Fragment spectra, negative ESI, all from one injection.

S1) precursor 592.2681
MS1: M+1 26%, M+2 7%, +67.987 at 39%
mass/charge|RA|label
140.0119|41|
174.9562|50|
177.1654|31|
196.0377|255|
214.0493|80|
229.1966|70|C17H25-
283.2443|455|C21H31-
304.9145|76|
327.2345|1000|C22H31O2-
524.2803|899|C27H43NO7P- (loss of CHNaO2)
524.3709|37|
Interpretation: Tentatively the lipid LPE 22:6 (C27H44NO7P, [M-H+HCOONa]-). This ion alone may not settle the call. (p = 0.57). RT 1.5 min. Energy setting: 25.

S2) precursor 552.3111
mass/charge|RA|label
78.9583|73|
87.9778|18|
140.0113|144|C2H7NO4P-
168.0436|29|
177.1653|26|
196.0385|79|C5H11NO5P-
224.0699|185|C7H15NO5P-
229.1969|80|C17H25-
242.0444|115|C6H13NO7P-
242.0805|48|C7H17NO6P-
249.1881|22|
283.2441|552|C21H31-
327.2343|1000|C22H31O2-
444.9836|22|
552.3155|241|C29H47NO7P- precursor
Interpretation: Tentatively the lipid LPE 24:6 (C29H48NO7P, [M-H]-). (p = 0.64) The spectrum may be mixed. RT 1.5 min. Energy setting: 25.

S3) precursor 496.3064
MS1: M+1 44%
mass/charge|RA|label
98.9329|100|
107.9177|107|
150.0318|107|C8H6O3-•
152.9954|219|C3H6O5P-
192.8491|89|
224.0700|94|C7H15NO5P-
271.2285|461|C16H31O3-
347.3121|101|
409.2382|173|C19H38O7P- (loss of C4H9NO)
436.2859|1000|C21H43NO6P- (loss of C2H4O2)
486.3928|113|
Interpretation: Tentatively the lipid LPC O-14:1 (C22H46NO6P, [M+HCOO]-). (p = 0.59). RT 1.5 min. Energy setting: 25.

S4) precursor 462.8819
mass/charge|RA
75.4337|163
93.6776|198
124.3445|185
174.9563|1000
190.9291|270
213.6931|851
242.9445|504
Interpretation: Reads as inorganic or metal-containing ion. (p = 0.80). RT 1.5 min. Energy setting: 25.

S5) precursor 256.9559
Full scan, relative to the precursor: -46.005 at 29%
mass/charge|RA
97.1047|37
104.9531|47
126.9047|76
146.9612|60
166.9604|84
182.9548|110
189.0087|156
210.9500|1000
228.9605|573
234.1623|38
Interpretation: Reads as inorganic or metal-containing ion. (p = 0.80). RT 1.5 min. Energy setting: 25.

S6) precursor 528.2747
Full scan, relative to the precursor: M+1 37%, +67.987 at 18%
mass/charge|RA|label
140.0116|53|C2H7NO4P-
170.1025|15|
174.9564|13|
196.0391|37|
205.1962|18|
214.1637|42|
224.0698|75|C7H15NO5P-
242.0451|51|C6H13NO7P-
242.0807|24|
259.2425|69|
300.8362|17|
303.2340|1000|C20H31O2-
324.8983|16|
478.2999|15|
Interpretation: C26H43NO8P-; most likely C26H44NO8P as [M-H]-. No structure assigned. Likely class: Glycerophospholipids. (p = 0.85). RT 1.6 min. Energy setting: 25.
Ranked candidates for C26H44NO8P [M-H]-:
CCCCCC=CCC=CCC=CCC=CCCCC(=O)OC(COC=O)COP(=O)(O)OCCN (in silico): 0.12
CCCCCC=CCC=CCC=CCC=CCCCC(=O)OCC(COP(=O)(O)OCCN)OC=O (in silico): 0.06
none of these: 0.82

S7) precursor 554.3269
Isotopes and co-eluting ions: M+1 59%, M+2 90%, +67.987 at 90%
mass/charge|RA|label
78.9586|51|O3P-
174.9567|51|
224.0698|169|C7H15NO5P-
231.8848|47|
242.0813|84|C7H17NO6P-
255.2351|190|
279.2325|67|
284.6971|44|
285.2590|95|C21H33-
319.6732|46|
329.2498|1000|C22H33O2-
486.2903|234|
504.3091|41|
554.3293|271|C29H49NO7P- precursor
Interpretation: C29H49NO7P-; most likely C29H50NO7P as [M-H]-. No structure assigned. Likely class: Glycerophospholipids. (p = 0.89). RT 1.6 min. Energy setting: 25.
Ranked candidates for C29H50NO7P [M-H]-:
CCCCCC=CCC=CCC=CCC=CCC=CCCC(=O)OCC(O)COP(=O)(O)OCCN(C)C (in silico): 0.19
none of these: 0.81

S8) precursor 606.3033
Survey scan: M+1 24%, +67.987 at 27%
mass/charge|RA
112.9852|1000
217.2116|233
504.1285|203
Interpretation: Tentative composition C26H48F3NO9P-. This ion alone may not settle the call. (p = 0.63). RT 1.6 min. Energy setting: 25.

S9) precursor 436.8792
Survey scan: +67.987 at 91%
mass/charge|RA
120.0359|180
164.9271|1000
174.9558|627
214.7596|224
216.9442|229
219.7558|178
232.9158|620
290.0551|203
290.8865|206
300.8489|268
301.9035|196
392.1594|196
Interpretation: Reads as inorganic or metal-containing ion. (p = 0.80). RT 1.6 min. Energy setting: 25.

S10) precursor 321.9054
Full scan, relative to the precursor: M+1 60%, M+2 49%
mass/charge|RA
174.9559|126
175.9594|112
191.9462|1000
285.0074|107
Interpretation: Reads as inorganic or metal-containing ion. (p = 0.80). RT 1.7 min. Energy setting: 25.

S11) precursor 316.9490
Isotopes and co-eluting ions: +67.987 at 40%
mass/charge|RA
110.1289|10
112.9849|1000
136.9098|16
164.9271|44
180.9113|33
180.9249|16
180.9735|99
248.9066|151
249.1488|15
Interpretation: Reads as inorganic or metal-containing ion. (p = 0.80). RT 1.7 min. Energy setting: 25.

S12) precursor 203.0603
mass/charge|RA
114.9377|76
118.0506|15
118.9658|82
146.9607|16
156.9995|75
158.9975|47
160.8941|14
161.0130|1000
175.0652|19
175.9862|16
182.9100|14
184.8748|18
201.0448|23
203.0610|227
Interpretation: Precursor loses C3H6 to 161.0130. Ranked ion formulas (unconfirmed): C8H12ClN2O2- (score 0.13, explains 58%). RT 1.7 min. Energy setting: 25.

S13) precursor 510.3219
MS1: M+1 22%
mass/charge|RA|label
99.0474|28|
102.9566|26|
124.1536|28|
144.0468|30|
152.9957|89|C3H6O5P-
174.9564|77|
214.1572|32|
214.1763|49|
224.0690|46|
263.7563|26|
281.2498|148|C18H33O2-
282.2533|371|
304.9166|31|
305.9221|36|
430.9224|32|
450.3009|1000|C22H45NO6P- (loss of C2H4O2)
Interpretation: Tentatively the lipid LPC O-15:1 (C23H48NO6P, [M+HCOO]-). (p = 0.53). RT 1.7 min. Energy setting: 25.

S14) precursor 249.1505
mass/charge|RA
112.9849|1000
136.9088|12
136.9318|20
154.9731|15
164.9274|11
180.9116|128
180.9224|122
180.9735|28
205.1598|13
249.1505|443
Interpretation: Tentative composition C15H21O3-. This spectrum alone may not be enough to confirm it. The spectrum may be mixed. RT 1.7 min. Energy setting: 25.

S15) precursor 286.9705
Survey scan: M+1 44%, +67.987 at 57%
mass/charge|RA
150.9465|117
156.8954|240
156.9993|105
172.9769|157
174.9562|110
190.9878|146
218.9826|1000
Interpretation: Reads as inorganic or metal-containing ion. (p = 0.80). RT 1.7 min. Energy setting: 25.

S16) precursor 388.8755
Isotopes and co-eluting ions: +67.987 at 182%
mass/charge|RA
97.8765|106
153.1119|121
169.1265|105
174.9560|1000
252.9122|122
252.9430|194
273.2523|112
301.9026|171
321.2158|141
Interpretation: Reads as inorganic or metal-containing ion. (p = 0.65). RT 1.7 min. Energy setting: 25.

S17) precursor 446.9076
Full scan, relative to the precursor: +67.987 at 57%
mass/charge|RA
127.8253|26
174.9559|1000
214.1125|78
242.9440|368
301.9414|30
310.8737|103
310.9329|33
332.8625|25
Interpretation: Reads as inorganic or metal-containing ion. (p = 0.80). RT 1.7 min. Energy setting: 25.

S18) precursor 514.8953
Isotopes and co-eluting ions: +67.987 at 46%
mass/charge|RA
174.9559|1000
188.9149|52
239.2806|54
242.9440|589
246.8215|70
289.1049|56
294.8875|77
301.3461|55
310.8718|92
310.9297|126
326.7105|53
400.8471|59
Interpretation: Reads as inorganic or metal-containing ion. (p = 0.80). RT 1.7 min. Energy setting: 25.

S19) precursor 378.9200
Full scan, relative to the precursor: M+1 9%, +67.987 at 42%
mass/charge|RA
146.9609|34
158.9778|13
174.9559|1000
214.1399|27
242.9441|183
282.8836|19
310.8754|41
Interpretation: Reads as inorganic or metal-containing ion. (p = 0.80). RT 1.7 min. Energy setting: 25.

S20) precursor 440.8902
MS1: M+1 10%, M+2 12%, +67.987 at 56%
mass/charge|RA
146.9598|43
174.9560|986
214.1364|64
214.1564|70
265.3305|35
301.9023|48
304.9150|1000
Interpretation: Reads as inorganic or metal-containing ion. (p = 0.80). RT 1.7 min. Energy setting: 25.

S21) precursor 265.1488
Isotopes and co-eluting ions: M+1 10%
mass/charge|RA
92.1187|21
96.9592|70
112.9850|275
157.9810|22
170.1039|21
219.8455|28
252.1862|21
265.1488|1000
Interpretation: Tentative composition C12H25O4S-. RT 1.7 min. Energy setting: 25.

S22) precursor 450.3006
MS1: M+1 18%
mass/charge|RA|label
78.9583|68|O3P-
168.0434|39|C4H11NO4P-
174.9565|26|
214.2512|76|
224.0692|169|C7H15NO5P-
246.7776|20|
253.2183|172|C16H29O2-
283.0130|23|
450.3022|1000|C22H45NO6P- precursor
Interpretation: Tentative composition C22H45NO6P-. This ion alone may not settle the call. (p = 0.52). RT 1.7 min. Energy setting: 25.

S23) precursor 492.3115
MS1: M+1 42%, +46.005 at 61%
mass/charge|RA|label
112.9151|38|
174.9563|52|
191.0567|31|
213.9052|93|
224.0693|92|C7H15NO5P-
254.1428|30|
267.2339|1000|C17H31O2-
288.9378|82|
492.3127|250|C24H47NO7P- precursor
Interpretation: C24H47NO7P-; most likely C24H48NO7P as [M-H]-. No structure assigned. Likely class: Glycerophospholipids. (p = 0.72). RT 1.7 min. Energy setting: 25.
Ranked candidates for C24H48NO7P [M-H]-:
CCCCCCCC=CCCCCCCCC(=O)OCC(O)COP(=O)(O)OCCN(C)C (in silico): 0.10
CCCCCCC1CC1CCCCCCCC(=O)OCC(O)COP(=O)(O)OCCN(C)C (in silico): 0.05
none of these: 0.85

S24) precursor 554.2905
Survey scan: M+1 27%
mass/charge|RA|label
84.9644|93|
111.8479|106|
174.9571|159|
209.0915|117|
217.9063|122|
304.9166|150|
329.2502|1000|C22H33O2-
397.7357|104|
506.5747|135|
Interpretation: Tentative composition C28H45NO8P-. RT 1.7 min. Energy setting: 25.

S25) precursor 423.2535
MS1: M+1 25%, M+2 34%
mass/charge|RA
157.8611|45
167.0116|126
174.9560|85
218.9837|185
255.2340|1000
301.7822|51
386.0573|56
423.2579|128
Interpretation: Ranked ion formulas (unconfirmed): C20H40O7P- (score 0.65, explains 49%). Top candidate: [M-H]- of C20H41O7P. Under C20H40O7P-: assigned ions: 255.2340 C16H31O2-, 167.0116 C4H8O5P-. RT 1.7 min. Energy setting: 25.

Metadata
Species: Homo sapiens
Acquired on: ABI Sciex 6600 TripleTOF
This injection: strain: PLC/PRF/5 (PLC) hepatocellular carcinoma cell line; material: Cultured cells; genotype: circLARP2 knockout; chromatography: HILIC; ACQUITY UPLC BEH Amide (100 x 2.1mm,1.7um)
Title: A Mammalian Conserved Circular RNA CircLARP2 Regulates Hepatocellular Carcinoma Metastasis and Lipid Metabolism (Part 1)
